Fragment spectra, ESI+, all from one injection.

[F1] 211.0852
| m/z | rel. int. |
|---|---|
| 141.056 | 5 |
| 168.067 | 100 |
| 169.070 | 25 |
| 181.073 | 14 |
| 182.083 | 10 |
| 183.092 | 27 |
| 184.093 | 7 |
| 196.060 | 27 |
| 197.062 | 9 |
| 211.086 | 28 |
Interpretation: Tentative composition C13H11N2O+. A better scan would help confirm this. Confidence 0.74. RT 0.3 min.
Assigned peaks: m/z 211.086 precursor; m/z 183.092 C12H11N2+ loss of CO
Possible structures for C13H10N2O [M+H]+ (probability): 19% Pyocyanin, C[n+]1c2ccccc2nc2c([O-])cccc21; 81% other

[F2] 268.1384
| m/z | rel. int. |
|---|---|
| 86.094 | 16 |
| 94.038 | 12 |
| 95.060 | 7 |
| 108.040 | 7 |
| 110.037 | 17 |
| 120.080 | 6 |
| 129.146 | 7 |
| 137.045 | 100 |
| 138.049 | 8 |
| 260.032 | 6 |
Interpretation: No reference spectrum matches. No formula scored well. Low-mass fragments fit 120.080 C8H10N+, 95.060 C5H7N2+. RT 0.5 min.

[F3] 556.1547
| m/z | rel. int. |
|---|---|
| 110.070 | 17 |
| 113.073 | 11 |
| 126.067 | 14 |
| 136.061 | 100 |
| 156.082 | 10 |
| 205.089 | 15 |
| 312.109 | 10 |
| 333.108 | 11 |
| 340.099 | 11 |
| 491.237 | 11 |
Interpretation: Tentative composition C20H27N7O10P+. A better scan would help confirm this. Confidence 0.69. RT 2.7 min.
Assigned peaks: m/z 156.082 C11H10N+; m/z 110.070 C5H8N3+
Possible structures for C20H26N7O10P [M+H]+ (probability): 24% Cc1cn(C2CC(OP(=O)(O)OCC3OC(n4cnc5c(N)ncnc54)CC3O)C(CO)O2)c(=O)[nH]c1=O; 4% Cc1cn(C2CC(O)C(COP(=O)(O)OCC3OC(n4cnc5c(N)ncnc54)CC3O)O2)c(=O)[nH]c1=O; 4% Cc1cn(C2CC(O)C(COP(=O)(O)OC3CC(n4cnc5c(N)ncnc54)OC3CO)O2)c(=O)[nH]c1=O; 4% Cc1cn(C2CC(O)C(COP(=O)(O)OC3CC(n4cnc5cnc(N)nc54)OC3CO)O2)c(=O)[nH]c1=O; 64% other

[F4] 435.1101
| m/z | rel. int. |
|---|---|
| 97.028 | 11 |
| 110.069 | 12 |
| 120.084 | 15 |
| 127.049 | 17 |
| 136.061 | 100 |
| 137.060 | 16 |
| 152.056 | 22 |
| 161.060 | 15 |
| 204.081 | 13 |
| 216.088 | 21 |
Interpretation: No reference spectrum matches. No formula scored well. RT 2.8 min.

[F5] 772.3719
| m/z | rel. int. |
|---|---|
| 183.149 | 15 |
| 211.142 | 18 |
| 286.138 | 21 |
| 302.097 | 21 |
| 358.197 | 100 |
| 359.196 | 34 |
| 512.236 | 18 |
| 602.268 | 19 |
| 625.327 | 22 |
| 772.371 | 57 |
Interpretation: C33H54N7O14+; most likely C33H53N7O14 as [M+H]+. No structure assigned. Class: Polypeptides. A better scan would help confirm this. Confidence 0.88. RT 3.2 min.
Assigned peaks: m/z 772.371 precursor; m/z 183.149 C10H19N2O+

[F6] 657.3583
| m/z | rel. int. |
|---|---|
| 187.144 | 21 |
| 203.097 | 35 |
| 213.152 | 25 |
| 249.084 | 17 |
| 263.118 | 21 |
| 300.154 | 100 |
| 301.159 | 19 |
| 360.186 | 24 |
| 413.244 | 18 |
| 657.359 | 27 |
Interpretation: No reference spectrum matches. No formula scored well. RT 3.6 min.

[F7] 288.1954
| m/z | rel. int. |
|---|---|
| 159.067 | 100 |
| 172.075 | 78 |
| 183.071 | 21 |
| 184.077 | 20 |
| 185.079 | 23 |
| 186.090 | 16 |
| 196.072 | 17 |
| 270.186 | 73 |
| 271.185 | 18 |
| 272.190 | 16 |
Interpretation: Ion formula C18H26NO2+; adduct and structure open. RT 4.6 min.

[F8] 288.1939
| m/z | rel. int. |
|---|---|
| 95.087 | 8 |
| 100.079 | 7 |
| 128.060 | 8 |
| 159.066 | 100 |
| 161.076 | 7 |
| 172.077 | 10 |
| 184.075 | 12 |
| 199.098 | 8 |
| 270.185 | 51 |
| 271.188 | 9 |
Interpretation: Tentative composition C18H26NO2+. Class: Quinolines and derivatives. Confidence 0.56. RT 5.2 min.
Assigned peaks: m/z 270.185 C18H24NO+ loss of H2O; m/z 172.077 C11H10NO+

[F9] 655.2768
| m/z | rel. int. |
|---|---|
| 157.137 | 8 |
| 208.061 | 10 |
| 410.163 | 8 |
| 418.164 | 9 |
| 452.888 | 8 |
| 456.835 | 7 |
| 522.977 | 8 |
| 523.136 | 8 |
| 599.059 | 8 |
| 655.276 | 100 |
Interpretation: Tentative composition C36H39N4O8+. RT 5.5 min.

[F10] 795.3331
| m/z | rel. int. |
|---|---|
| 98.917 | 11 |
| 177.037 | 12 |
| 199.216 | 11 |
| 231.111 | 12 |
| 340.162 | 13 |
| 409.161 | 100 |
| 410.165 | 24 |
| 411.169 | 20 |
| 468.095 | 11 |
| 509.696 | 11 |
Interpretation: Tentative composition C44H52NaO12+. This ion alone may not settle the call. Confidence 0.71. RT 5.6 min.
Assigned peaks: m/z 411.169 C29H24NaO+; m/z 177.037 C4H10NaO6+

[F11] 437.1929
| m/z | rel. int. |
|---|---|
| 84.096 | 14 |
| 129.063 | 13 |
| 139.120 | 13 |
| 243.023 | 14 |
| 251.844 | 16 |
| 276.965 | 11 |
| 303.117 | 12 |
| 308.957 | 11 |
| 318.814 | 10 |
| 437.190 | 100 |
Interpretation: Tentative composition C24H30NaO6+. A better scan would help confirm this. RT 6.0 min.

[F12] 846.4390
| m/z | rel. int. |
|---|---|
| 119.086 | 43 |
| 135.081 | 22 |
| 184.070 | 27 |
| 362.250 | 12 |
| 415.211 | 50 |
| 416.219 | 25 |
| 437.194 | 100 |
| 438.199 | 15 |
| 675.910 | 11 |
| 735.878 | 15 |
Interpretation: Tentative composition C48H64NO12+. This ion alone may not settle the call. Confidence 0.74. RT 6.2 min.
Assigned peaks: m/z 437.194 C26H29O6+; m/z 416.219 C27H30NO3+; m/z 415.211 C24H31O6+; m/z 362.250 C18H36NO6+; m/z 135.081 C9H11O+; m/z 119.086 C9H11+

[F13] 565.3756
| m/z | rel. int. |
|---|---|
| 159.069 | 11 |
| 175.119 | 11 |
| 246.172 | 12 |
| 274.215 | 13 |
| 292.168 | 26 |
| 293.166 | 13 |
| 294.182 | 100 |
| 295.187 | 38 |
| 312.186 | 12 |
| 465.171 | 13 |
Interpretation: Tentative composition C36H50N2NaO2+. This ion alone may not settle the call. Confidence 0.81. RT 6.3 min.
Assigned peaks: m/z 293.166 C19H21N2O+; m/z 175.119 C9H16N2Na+

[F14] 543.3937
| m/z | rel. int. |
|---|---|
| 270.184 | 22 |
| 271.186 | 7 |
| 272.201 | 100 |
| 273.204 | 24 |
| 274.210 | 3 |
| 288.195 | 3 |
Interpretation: Tentative composition C36H51N2O2+. Confidence 0.82. RT 6.3 min.
Assigned peaks: m/z 272.201 C18H26NO+; m/z 270.184 C18H24NO+

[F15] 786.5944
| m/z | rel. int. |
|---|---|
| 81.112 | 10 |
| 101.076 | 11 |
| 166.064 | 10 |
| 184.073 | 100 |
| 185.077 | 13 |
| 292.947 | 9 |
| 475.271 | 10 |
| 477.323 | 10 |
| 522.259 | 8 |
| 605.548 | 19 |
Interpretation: Ion formula C44H85NO8P+; adduct and structure open. Class: Glycerophospholipids. A better scan would help confirm this. Confidence 0.98. RT 6.4 min.
Assigned peaks: m/z 605.548 C39H73O4+; m/z 166.064 C12H8N+

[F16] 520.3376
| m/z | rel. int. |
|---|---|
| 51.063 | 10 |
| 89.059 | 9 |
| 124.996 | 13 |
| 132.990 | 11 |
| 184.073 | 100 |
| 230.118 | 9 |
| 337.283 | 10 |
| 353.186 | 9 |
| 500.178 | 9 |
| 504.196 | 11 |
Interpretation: Tentative composition C26H51NO7P+. Class: Glycerophospholipids. Confidence 0.59. RT 6.4 min.
Assigned peaks: m/z 337.283 C18H42O3P+; m/z 230.118 C14H16NO2+

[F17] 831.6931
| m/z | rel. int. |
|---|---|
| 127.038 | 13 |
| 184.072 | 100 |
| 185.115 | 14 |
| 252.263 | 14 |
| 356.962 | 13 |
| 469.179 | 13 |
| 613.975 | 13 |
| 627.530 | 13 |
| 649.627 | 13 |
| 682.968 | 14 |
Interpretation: Tentative composition C47H96N2O7P+. A better scan would help confirm this. RT 6.6 min.

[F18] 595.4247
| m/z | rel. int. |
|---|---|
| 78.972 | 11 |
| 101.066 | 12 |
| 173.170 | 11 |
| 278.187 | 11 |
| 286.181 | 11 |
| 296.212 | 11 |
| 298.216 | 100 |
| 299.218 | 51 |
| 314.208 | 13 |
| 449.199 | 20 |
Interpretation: Tentative composition C40H55N2O2+. A better scan would help confirm this. Confidence 0.79. RT 6.6 min.
Assigned peaks: m/z 314.208 C20H28NO2+; m/z 298.216 C20H28NO+; m/z 286.181 C18H24NO2+; m/z 278.187 C20H24N+

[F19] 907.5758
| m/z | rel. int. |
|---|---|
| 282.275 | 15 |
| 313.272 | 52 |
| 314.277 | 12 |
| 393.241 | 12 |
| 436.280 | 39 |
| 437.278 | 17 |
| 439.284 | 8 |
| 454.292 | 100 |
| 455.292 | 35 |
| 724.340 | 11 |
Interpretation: Tentative composition C42H89N2O14P2+. Confidence 0.61. RT 6.7 min.
Assigned peaks: m/z 313.272 C19H37O3+

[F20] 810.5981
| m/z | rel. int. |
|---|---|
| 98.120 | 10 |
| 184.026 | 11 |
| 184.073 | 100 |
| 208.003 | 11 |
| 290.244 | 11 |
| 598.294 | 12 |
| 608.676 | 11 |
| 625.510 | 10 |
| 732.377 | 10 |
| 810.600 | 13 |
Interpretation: Likely the lipid PC 38:4 (C46H84NO8P, [M+H]+). Confidence 0.75. RT 7.0 min.
Assigned peaks: m/z 810.600 precursor; m/z 625.510 C34H74O7P+

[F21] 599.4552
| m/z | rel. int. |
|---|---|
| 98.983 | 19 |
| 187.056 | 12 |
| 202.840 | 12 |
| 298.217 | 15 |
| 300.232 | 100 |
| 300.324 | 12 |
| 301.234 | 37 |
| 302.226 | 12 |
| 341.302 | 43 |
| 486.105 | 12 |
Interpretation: Tentative composition C40H59N2O2+. A better scan would help confirm this. Some main peaks are unassigned, so the spectrum may be mixed. RT 7.1 min.

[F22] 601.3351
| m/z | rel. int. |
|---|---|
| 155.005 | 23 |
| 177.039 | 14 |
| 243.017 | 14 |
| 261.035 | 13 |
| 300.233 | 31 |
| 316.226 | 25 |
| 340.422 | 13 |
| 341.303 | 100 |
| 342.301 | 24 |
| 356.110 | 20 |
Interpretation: A weak lead: LPI 18:0, C27H53O12P, [M+H]+. A better scan would help confirm this. Confidence 0.60. RT 7.1 min.
Assigned peaks: m/z 341.303 C21H41O3+; m/z 177.039 C6H9O6+

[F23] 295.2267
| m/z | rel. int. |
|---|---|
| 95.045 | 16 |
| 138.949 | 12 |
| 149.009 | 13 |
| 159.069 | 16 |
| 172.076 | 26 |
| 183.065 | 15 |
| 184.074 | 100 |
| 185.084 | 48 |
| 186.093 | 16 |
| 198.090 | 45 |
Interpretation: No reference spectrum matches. No formula scored well. RT 7.2 min.

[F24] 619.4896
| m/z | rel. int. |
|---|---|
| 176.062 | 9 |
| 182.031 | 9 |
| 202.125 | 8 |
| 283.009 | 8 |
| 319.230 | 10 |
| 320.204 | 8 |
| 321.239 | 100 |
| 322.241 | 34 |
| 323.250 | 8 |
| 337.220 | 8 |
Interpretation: Ion formula C36H68NaO6+; adduct and structure open. A better scan would help confirm this. Confidence 0.91. RT 7.2 min.

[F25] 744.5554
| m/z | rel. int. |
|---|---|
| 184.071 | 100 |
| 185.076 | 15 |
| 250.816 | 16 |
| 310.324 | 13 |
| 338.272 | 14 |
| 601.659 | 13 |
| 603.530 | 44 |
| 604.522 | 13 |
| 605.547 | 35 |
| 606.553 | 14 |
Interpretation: Tentative composition C41H79NO8P+. Class: Glycerophospholipids. Confidence 0.75. RT 7.2 min.
Assigned peaks: m/z 605.547 C39H73O4+; m/z 603.530 C39H71O4+

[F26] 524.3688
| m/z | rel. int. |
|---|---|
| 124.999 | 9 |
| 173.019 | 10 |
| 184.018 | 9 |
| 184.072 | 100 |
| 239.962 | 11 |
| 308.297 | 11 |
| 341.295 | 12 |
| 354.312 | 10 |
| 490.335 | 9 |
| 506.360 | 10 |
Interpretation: Tentative composition C26H55NO7P+. Class: Glycerophospholipids. Confidence 0.86. RT 7.3 min.
Assigned peaks: m/z 506.360 C26H53NO6P+ loss of H2O; m/z 124.999 C2H6O4P+

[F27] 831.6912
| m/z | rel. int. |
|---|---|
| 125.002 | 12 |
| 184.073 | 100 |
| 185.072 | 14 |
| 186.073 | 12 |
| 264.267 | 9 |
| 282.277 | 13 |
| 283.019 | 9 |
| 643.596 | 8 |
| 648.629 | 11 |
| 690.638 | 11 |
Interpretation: Tentative composition C47H96N2O7P+. Confidence 0.58. RT 7.3 min.
Assigned peaks: m/z 690.638 C44H84NO4+; m/z 648.629 C42H82NO3+; m/z 282.277 C18H36NO+; m/z 264.267 C18H34N+

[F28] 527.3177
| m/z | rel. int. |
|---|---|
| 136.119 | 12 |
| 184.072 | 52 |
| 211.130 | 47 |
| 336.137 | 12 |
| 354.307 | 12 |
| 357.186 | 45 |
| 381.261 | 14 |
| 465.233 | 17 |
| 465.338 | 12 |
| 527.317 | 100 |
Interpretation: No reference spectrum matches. No formula scored well. Neutral losses: C6H10O4 to 381.261. RT 7.4 min.

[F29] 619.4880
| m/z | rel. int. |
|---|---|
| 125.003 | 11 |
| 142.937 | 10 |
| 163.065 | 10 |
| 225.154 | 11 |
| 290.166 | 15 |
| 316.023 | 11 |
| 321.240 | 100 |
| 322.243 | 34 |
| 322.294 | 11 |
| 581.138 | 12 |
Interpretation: Tentative composition C36H68NaO6+. A better scan would help confirm this. RT 7.7 min.

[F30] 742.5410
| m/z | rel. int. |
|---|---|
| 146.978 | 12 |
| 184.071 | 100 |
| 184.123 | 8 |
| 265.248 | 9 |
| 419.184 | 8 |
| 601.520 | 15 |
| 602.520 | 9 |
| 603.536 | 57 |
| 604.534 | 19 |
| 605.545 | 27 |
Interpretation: Tentative composition C41H77NO8P+. Class: Glycerophospholipids. Confidence 0.89. RT 8.0 min.
Assigned peaks: m/z 603.536 C39H71O4+; m/z 602.520 C35H73NO4P+; m/z 601.520 C39H69O4+; m/z 419.184 C19H32O8P+

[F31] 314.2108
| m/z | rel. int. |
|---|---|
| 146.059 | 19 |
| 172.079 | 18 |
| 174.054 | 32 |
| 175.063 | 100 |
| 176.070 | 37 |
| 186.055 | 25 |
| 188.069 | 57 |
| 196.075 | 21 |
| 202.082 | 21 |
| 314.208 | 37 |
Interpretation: C20H28NO2+; most likely C20H27NO2 as [M+H]+. No structure assigned. Class: Quinolines and derivatives. Confidence 0.79. RT 8.0 min.
Assigned peaks: m/z 188.069 C11H10NO2+; m/z 186.055 C11H8NO2+; m/z 176.070 C10H10NO2+; m/z 174.054 C10H8NO2+; m/z 146.059 C9H8NO+
Possible structures for C20H27NO2 [M+H]+ (probability): 9% 1-hydroxy-2-[(Z)-undec-4-enyl]quinolin-4-one, CCCCCCC=CCCCc1cc(=O)c2ccccc2n1O; 3% 2-((Z)-undec-4'-enyl)-4-hydroxyquinoline N-oxide, CCCCCCC=CCCCc1cc(O)c2ccccc2[n+]1[O-]; 88% other

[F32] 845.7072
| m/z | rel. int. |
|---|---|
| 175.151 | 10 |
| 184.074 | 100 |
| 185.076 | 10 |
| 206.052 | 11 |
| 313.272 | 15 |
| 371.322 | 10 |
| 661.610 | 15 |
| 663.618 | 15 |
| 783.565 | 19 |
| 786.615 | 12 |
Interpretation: A weak lead: PC O-40:2, C48H94NO7P, [M+NH4]+. Confidence 0.58. RT 8.2 min.
Assigned peaks: m/z 371.322 C21H43N2O3+; m/z 313.272 C19H37O3+

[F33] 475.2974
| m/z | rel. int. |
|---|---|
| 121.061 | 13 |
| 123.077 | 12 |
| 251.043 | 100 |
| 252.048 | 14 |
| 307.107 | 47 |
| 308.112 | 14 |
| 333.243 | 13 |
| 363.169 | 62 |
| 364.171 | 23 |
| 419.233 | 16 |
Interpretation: Tentative composition C28H44O4P+. Some main peaks are unassigned, so the spectrum may be mixed. RT 8.3 min.

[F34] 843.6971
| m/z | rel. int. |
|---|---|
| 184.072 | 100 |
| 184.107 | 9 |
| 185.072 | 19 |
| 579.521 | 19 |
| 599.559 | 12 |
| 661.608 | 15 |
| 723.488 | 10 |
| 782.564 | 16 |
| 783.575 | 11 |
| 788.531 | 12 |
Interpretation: C48H96N2O7P+; most likely C48H92NO7P as [M+NH4]+. No structure assigned. Confidence 0.75. RT 8.3 min.

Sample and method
Organism listed for the study: Homo sapiens
Mass spectrometer: maXis
Preparation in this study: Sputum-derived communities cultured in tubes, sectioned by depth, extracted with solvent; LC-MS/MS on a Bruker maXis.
Run details: material: sputum culture section
Title: 3D WinCF Tubes
Keywords: cystic fibrosis
Repository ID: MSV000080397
